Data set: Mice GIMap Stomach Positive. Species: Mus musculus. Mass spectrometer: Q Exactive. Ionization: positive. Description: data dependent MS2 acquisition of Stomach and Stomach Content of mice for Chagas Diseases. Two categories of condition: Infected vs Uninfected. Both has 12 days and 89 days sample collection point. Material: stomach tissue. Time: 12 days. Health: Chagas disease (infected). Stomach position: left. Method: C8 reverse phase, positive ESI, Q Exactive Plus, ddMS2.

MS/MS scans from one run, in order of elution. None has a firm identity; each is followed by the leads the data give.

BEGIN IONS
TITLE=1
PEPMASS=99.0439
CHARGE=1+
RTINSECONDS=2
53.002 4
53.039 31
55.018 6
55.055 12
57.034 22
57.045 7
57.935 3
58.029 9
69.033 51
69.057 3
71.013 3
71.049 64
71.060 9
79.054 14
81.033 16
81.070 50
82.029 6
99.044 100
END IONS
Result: Likely formula C5H6O2 ([M+H]+, ion C5H7O2+).
Peak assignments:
- m/z 53.002 C3HO+
- m/z 53.039 C4H5+
- m/z 55.018 C3H3O+
- m/z 55.055 C4H7+
- m/z 57.034 C3H5O+
- m/z 69.033 C4H5O+
- m/z 71.013 C3H3O2+
- m/z 71.049 C4H7O+
- m/z 81.033 C5H5O+
- m/z 99.044 C5H7O2+ precursor
Chance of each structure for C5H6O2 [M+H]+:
- 3,3-dimethylcyclopropane-1,2-dione, CC1(C)C(=O)C1=O 4%
- 1-(3-methyloxiren-2-yl)ethanone, CC(=O)C1=C(C)O1 4%
- CC1C=CC(=O)O1 4%
- none of these 88%

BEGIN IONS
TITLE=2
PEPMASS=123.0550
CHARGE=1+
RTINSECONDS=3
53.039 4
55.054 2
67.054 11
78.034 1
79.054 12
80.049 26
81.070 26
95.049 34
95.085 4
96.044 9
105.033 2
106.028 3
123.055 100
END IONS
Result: Ion formula C6H7N2O+; adduct and structure open.

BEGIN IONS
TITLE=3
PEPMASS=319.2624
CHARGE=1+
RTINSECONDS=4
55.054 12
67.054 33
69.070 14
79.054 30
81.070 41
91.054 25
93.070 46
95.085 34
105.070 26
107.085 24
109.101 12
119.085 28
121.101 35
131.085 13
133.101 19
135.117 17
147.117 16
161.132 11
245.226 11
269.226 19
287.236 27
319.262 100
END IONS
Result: A weak lead: FA 20:3;O methyl ester, C21H36O3, [M+H-H2O]+.
Peak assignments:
- m/z 55.054 C4H7+
- m/z 67.054 C5H7+
- m/z 69.070 C5H9+
- m/z 79.054 C6H7+
- m/z 81.070 C6H9+
- m/z 91.054 C7H7+
- m/z 93.070 C7H9+
- m/z 95.085 C7H11+
- m/z 105.070 C8H9+
- m/z 107.085 C8H11+
- m/z 109.101 C8H13+
- m/z 119.085 C9H11+
- m/z 121.101 C9H13+
- m/z 131.085 C10H11+
- m/z 133.101 C10H13+
- m/z 135.117 C10H15+
- m/z 147.117 C11H15+
- m/z 161.132 C12H17+
- m/z 245.226 C18H29+
- m/z 269.226 C20H29+
- m/z 287.236 C20H31O+
- m/z 319.262 C21H35O2+ precursor

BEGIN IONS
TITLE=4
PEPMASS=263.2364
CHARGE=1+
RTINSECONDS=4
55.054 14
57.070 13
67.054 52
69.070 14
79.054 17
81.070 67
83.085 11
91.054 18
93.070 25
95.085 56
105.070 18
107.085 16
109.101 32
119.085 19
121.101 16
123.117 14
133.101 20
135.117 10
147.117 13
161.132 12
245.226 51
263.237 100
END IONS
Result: Ion formula C18H31O+; adduct and structure open. Likely class: Fatty Acyls.
Peak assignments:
- m/z 55.054 C4H7+
- m/z 57.070 C4H9+
- m/z 67.054 C5H7+
- m/z 69.070 C5H9+
- m/z 79.054 C6H7+
- m/z 81.070 C6H9+
- m/z 83.085 C6H11+
- m/z 91.054 C7H7+
- m/z 93.070 C7H9+
- m/z 95.085 C7H11+
- m/z 105.070 C8H9+
- m/z 107.085 C8H11+
- m/z 109.101 C8H13+
- m/z 119.085 C9H11+
- m/z 121.101 C9H13+
- m/z 123.117 C9H15+
- m/z 133.101 C10H13+
- m/z 135.117 C10H15+
- m/z 147.117 C11H15+
- m/z 161.132 C12H17+
- m/z 245.226 C18H29+
- m/z 263.237 C18H31O+ precursor

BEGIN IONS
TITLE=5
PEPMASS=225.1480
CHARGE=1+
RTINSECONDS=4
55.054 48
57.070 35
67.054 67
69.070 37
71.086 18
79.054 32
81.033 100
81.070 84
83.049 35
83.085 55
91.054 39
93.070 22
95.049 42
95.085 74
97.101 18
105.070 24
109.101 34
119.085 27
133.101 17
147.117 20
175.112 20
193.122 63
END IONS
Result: Mass differences fit CH4O to 193.122. Low-mass fragments fit 147.117 C11H15+, 133.101 C10H13+, 119.085 C9H11+, 109.101 C8H13+, 105.070 C8H9+, 97.101 C7H13+, 95.085 C7H11+, 95.049 C6H7O+, 93.070 C7H9+, 91.054 C7H7+, 83.085 C6H11+, 83.049 C5H7O+, 81.070 C6H9+, 81.033 C5H5O+, 79.054 C6H7+, 71.086 C5H11+, 69.070 C5H9+, 67.054 C5H7+, 57.070 C4H9+, 55.054 C4H7+.

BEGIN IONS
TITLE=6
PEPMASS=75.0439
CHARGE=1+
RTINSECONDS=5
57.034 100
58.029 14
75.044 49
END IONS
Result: Likely formula C3H6O2 ([M+H]+, ion C3H7O2+).
Peak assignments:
- m/z 57.034 C3H5O+
- m/z 75.044 C3H7O2+ precursor
Chance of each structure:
- propionate, CCC(=O)O as [M+H]+ 11%
- Reuterin, O=CCCO as [M+H]+ 11%
- Hydroxyacetone, CC(=O)CO as [M+H]+ 11%
- Glycerol, OCC(O)CO as [M+H-H2O]+ 5%
- none of these 62%

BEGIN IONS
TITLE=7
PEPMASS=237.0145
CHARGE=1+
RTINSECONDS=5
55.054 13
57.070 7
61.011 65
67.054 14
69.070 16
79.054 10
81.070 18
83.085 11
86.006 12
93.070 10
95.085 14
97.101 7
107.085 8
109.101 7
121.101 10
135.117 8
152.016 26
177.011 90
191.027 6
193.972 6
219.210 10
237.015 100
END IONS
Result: [M+H]+ of C10H8N2OS2; best candidate, uncertain: 2-(4,5-dihydro-1,3-thiazol-2-yl)-1,3-benzothiazol-6-ol, Oc1ccc2nc(C3=NCCS3)sc2c1.
Peak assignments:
- m/z 61.011 C2H5S+
- m/z 79.054 C6H7+
- m/z 86.006 C3H4NS+
- m/z 152.016 C7H6NOS+
- m/z 177.011 C8H5N2OS+
- m/z 191.027 C9H7N2OS+
- m/z 237.015 C10H9N2OS2+ precursor
Chance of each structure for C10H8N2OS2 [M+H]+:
- 2-(4,5-dihydro-1,3-thiazol-2-yl)-1,3-benzothiazol-6-ol, Oc1ccc2nc(C3=NCCS3)sc2c1 51%
- 2-(4,5-dihydro-1,3-thiazol-2-yl)-1,2-benzothiazol-3-one, O=c1c2ccccc2sn1C1=NCCS1 4%
- 2-(4,5-dihydro-1,3-thiazol-2-yl)-1,3-benzothiazol-4-ol, Oc1cccc2sc(C3=NCCS3)nc12 4%
- none of these 41%

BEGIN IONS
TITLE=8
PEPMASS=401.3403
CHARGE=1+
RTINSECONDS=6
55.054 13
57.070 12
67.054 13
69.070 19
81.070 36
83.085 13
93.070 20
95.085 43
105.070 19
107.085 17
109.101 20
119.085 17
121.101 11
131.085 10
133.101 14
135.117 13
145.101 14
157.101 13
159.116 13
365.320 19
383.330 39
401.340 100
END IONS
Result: Tentatively 7-Oxocholesterol, CC(C)CCCC(C)C1CCC2C3C(=O)C=C4CC(O)CCC4(C)C3CCC12C or a related isomer (C27H44O2, [M+H]+). Likely class: Steroids and steroid derivatives.
Peak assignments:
- m/z 55.054 C4H7+
- m/z 57.070 C4H9+
- m/z 67.054 C5H7+
- m/z 69.070 C5H9+
- m/z 81.070 C6H9+
- m/z 83.085 C6H11+
- m/z 93.070 C7H9+
- m/z 95.085 C7H11+
- m/z 105.070 C8H9+
- m/z 107.085 C8H11+
- m/z 109.101 C8H13+
- m/z 119.085 C9H11+
- m/z 121.101 C9H13+
- m/z 131.085 C10H11+
- m/z 133.101 C10H13+
- m/z 135.117 C10H15+
- m/z 145.101 C11H13+
- m/z 157.101 C12H13+
- m/z 159.116 C12H15+
- m/z 365.320 C27H41+
- m/z 383.330 C27H43O+
- m/z 401.340 C27H45O2+ precursor

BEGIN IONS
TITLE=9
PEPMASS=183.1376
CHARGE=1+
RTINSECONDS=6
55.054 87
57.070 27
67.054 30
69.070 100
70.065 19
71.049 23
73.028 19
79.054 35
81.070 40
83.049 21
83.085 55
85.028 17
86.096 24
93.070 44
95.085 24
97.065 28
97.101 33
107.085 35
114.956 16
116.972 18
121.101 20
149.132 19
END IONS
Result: Low-mass fragments fit 149.132 C11H17+, 121.101 C9H13+, 107.085 C8H11+, 97.101 C7H13+, 97.065 C6H9O+, 95.085 C7H11+, 93.070 C7H9+, 85.028 C4H5O2+, 83.085 C6H11+, 83.049 C5H7O+, 81.070 C6H9+, 79.054 C6H7+, 73.028 C3H5O2+, 71.049 C4H7O+, 69.070 C5H9+, 67.054 C5H7+, 57.070 C4H9+, 55.054 C4H7+.

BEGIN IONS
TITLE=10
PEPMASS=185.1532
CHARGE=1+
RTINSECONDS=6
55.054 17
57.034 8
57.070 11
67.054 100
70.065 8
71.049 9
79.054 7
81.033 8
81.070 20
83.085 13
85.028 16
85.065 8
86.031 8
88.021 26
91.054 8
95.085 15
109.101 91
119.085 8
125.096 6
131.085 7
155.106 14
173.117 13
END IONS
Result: Likely formula C11H20O2 ([M+H]+, ion C11H21O2+).
Peak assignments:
- m/z 55.054 C4H7+
- m/z 57.034 C3H5O+
- m/z 57.070 C4H9+
- m/z 67.054 C5H7+
- m/z 71.049 C4H7O+
- m/z 79.054 C6H7+
- m/z 81.033 C5H5O+
- m/z 81.070 C6H9+
- m/z 83.085 C6H11+
- m/z 85.028 C4H5O2+
- m/z 85.065 C5H9O+
- m/z 91.054 C7H7+
- m/z 95.085 C7H11+
- m/z 109.101 C8H13+
- m/z 119.085 C9H11+
- m/z 125.096 C8H13O+
- m/z 155.106 C9H15O2+

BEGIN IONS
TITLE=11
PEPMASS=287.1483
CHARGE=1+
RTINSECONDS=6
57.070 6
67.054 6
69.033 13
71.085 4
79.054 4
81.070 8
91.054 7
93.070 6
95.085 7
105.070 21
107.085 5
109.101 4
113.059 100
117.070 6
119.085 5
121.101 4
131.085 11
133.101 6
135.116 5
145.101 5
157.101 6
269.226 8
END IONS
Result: Tentatively C=C(C)C(=O)OCCOCCOCCOC(=O)C(=C)C or a related isomer (C14H22O6, [M+H]+). Likely class: Carboxylic acids and derivatives.
Peak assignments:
- m/z 57.070 C4H9+
- m/z 67.054 C5H7+
- m/z 69.033 C4H5O+
- m/z 71.085 C5H11+
- m/z 79.054 C6H7+
- m/z 81.070 C6H9+
- m/z 91.054 C7H7+
- m/z 93.070 C7H9+
- m/z 95.085 C7H11+
- m/z 105.070 C8H9+
- m/z 107.085 C8H11+
- m/z 109.101 C8H13+
- m/z 113.059 C6H9O2+
- m/z 117.070 C9H9+
- m/z 119.085 C9H11+
- m/z 121.101 C9H13+
- m/z 131.085 C10H11+
- m/z 133.101 C10H13+
- m/z 135.116 C10H15+
- m/z 145.101 C11H13+
- m/z 157.101 C12H13+
Chance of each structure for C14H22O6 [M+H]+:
- C=C(C)C(=O)OCCOCCOCCOC(=O)C(=C)C 43%
- none of these 57%

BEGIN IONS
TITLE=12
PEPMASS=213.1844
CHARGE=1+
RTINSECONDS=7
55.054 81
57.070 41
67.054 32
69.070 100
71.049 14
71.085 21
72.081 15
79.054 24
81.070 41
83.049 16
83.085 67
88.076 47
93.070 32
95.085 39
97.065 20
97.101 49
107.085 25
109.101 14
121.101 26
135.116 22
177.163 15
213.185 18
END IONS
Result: Mass differences fit 2 H2O to 177.163. Low-mass fragments fit 109.101 C8H13+, 97.101 C7H13+, 97.065 C6H9O+, 95.085 C7H11+, 83.085 C6H11+, 83.049 C5H7O+, 81.070 C6H9+, 71.085 C5H11+, 71.049 C4H7O+, 69.070 C5H9+, 67.054 C5H7+, 57.070 C4H9+, 55.054 C4H7+.

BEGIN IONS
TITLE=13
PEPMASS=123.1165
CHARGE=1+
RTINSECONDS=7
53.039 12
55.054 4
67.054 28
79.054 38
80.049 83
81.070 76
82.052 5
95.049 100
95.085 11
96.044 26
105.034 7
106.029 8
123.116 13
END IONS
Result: Ion formula C9H15+; adduct and structure open.

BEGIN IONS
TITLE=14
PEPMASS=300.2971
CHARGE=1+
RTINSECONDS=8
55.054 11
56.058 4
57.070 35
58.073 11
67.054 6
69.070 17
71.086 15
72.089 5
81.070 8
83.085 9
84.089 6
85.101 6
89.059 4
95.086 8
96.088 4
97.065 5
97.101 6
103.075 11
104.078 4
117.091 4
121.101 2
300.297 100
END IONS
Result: Likely formula C19H38O2 ([M+H]+, ion C19H39O2+). The selected precursor is its M+1 isotope peak.

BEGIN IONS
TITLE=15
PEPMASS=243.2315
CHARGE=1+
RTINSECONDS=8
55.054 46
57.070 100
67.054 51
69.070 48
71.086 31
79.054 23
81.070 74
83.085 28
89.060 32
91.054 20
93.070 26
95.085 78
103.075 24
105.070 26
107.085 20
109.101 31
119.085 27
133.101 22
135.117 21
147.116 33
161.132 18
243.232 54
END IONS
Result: Low-mass fragments fit 103.075 C5H11O2+, 89.060 C4H9O2+, 83.085 C6H11+, 71.086 C5H11+, 69.070 C5H9+, 57.070 C4H9+, 55.054 C4H7+.

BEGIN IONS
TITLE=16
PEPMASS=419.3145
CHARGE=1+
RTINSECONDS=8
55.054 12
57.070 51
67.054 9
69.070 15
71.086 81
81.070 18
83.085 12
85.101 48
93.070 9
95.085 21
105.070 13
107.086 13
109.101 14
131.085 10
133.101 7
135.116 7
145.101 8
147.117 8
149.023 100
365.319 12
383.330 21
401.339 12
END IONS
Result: Tentatively Diisononyl phthalate, CC(C)CCCCCCOC(=O)c1ccccc1C(=O)OCCCCCCC(C)C or a related isomer (C26H42O4, [M+H]+). Likely class: Benzene and substituted derivatives.
Peak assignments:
- m/z 55.054 C4H7+
- m/z 57.070 C4H9+
- m/z 67.054 C5H7+
- m/z 69.070 C5H9+
- m/z 71.086 C5H11+
- m/z 81.070 C6H9+
- m/z 83.085 C6H11+
- m/z 85.101 C6H13+
- m/z 93.070 C7H9+
- m/z 95.085 C7H11+
- m/z 105.070 C8H9+
- m/z 107.086 C8H11+
- m/z 109.101 C8H13+
- m/z 131.085 C10H11+
- m/z 133.101 C10H13+
- m/z 135.116 C10H15+
- m/z 145.101 C11H13+
- m/z 147.117 C11H15+
- m/z 149.023 C8H5O3+
Chance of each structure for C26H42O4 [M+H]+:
- Diisononyl phthalate, CC(C)CCCCCCOC(=O)c1ccccc1C(=O)OCCCCCCC(C)C 60%
- Bis(3,5,5-trimethylhexyl) phthalate, CC(CCOC(=O)c1ccccc1C(=O)OCCC(C)CC(C)(C)C)CC(C)(C)C 4%
- none of these 36%

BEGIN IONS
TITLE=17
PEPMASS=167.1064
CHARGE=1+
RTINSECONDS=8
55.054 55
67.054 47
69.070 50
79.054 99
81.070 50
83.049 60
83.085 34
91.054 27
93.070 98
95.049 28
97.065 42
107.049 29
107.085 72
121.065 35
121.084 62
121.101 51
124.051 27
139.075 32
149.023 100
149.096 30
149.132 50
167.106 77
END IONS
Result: Mass differences fit C2H4 to 139.075, CH2O2 to 121.101, C2H6O to 121.065, C2H4O2 to 107.085. Low-mass fragments fit 149.096 C10H13O+, 139.075 C8H11O2+, 124.051 C5H6N3O+, 121.101 C9H13+, 121.065 C8H9O+, 107.085 C8H11+, 107.049 C7H7O+, 97.065 C6H9O+, 95.049 C6H7O+, 93.070 C7H9+, 91.054 C7H7+, 83.085 C6H11+, 83.049 C5H7O+, 81.070 C6H9+, 79.054 C6H7+, 69.070 C5H9+, 67.054 C5H7+, 55.054 C4H7+.

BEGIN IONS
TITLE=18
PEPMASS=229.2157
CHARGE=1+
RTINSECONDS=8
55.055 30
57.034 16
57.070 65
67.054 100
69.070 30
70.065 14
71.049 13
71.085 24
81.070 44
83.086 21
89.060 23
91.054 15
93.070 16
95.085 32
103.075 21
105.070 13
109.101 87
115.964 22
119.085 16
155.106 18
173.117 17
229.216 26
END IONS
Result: Low-mass fragments fit 103.075 C5H11O2+, 89.060 C4H9O2+, 83.086 C6H11+, 71.085 C5H11+, 71.049 C4H7O+, 69.070 C5H9+, 57.070 C4H9+, 57.034 C3H5O+, 55.055 C4H7+.

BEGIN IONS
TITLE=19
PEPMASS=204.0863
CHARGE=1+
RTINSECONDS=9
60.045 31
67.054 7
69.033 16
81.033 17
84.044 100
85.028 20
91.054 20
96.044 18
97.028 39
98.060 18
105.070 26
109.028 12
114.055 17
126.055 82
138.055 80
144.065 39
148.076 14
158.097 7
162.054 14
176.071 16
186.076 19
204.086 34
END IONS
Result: Tentatively N-acetylglucosamine, CC(=O)NC1C(O)OC(CO)C(O)C1O or a related isomer (C8H15NO6, [M+H-H2O]+). Likely class: Organooxygen compounds.
Peak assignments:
- m/z 60.045 C2H6NO+
- m/z 67.054 C5H7+
- m/z 69.033 C4H5O+
- m/z 81.033 C5H5O+
- m/z 84.044 C4H6NO+
- m/z 85.028 C4H5O2+
- m/z 91.054 C7H7+
- m/z 96.044 C5H6NO+
- m/z 97.028 C5H5O2+
- m/z 98.060 C5H8NO+
- m/z 109.028 C6H5O2+
- m/z 114.055 C5H8NO2+
- m/z 126.055 C6H8NO2+
- m/z 138.055 C7H8NO2+
- m/z 144.065 C6H10NO3+
- m/z 186.076 C8H12NO4+
- m/z 204.086 C8H14NO5+ precursor

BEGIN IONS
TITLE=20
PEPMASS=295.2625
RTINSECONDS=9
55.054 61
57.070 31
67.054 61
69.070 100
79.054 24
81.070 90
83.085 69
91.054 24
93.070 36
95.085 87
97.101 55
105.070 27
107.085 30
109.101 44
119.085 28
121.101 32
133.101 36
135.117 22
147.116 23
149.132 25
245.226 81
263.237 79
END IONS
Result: A weak lead: FA 18:1;O methyl ester, C19H36O3, [M+H-H2O]+.
Peak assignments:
- m/z 55.054 C4H7+
- m/z 57.070 C4H9+
- m/z 67.054 C5H7+
- m/z 69.070 C5H9+
- m/z 79.054 C6H7+
- m/z 81.070 C6H9+
- m/z 83.085 C6H11+
- m/z 91.054 C7H7+
- m/z 93.070 C7H9+
- m/z 95.085 C7H11+
- m/z 97.101 C7H13+
- m/z 105.070 C8H9+
- m/z 107.085 C8H11+
- m/z 109.101 C8H13+
- m/z 119.085 C9H11+
- m/z 121.101 C9H13+
- m/z 133.101 C10H13+
- m/z 135.117 C10H15+
- m/z 147.116 C11H15+
- m/z 149.132 C11H17+
- m/z 245.226 C18H29+
- m/z 263.237 C18H31O+

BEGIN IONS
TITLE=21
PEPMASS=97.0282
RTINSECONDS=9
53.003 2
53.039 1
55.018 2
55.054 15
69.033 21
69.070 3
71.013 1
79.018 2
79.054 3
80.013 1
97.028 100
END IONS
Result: Likely formula C5H4O2 ([M+H]+, ion C5H5O2+).
Peak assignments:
- m/z 53.003 C3HO+
- m/z 53.039 C4H5+
- m/z 55.018 C3H3O+
- m/z 69.033 C4H5O+
- m/z 71.013 C3H3O2+
- m/z 79.018 C5H3O+
- m/z 97.028 C5H5O2+ precursor
Chance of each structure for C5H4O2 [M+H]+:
- 4-Pyrone, O=c1ccocc1 15%
- 4-Cyclopentene-1,3-dione, O=C1C=CC(=O)C1 4%
- 2-Pyrone, O=c1cccco1 4%
- C#CC(=O)C=CO (in silico) 3%
- none of these 74%

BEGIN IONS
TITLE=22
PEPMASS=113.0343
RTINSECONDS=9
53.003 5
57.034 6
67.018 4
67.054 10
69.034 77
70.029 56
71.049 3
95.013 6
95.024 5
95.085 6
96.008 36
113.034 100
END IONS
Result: [M+H]+ of C4H4N2O2; best candidate, uncertain: Uracil, O=c1cc[nH]c(=O)[nH]1. Likely class: Diazines.
Peak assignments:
- m/z 53.003 C3HO+
- m/z 57.034 C3H5O+
- m/z 70.029 C3H4NO+
- m/z 95.024 C4H3N2O+
- m/z 96.008 C4H2NO2+
- m/z 113.034 C4H5N2O2+ precursor
Chance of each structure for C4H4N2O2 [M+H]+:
- Uracil, O=c1cc[nH]c(=O)[nH]1 69%
- none of these 31%
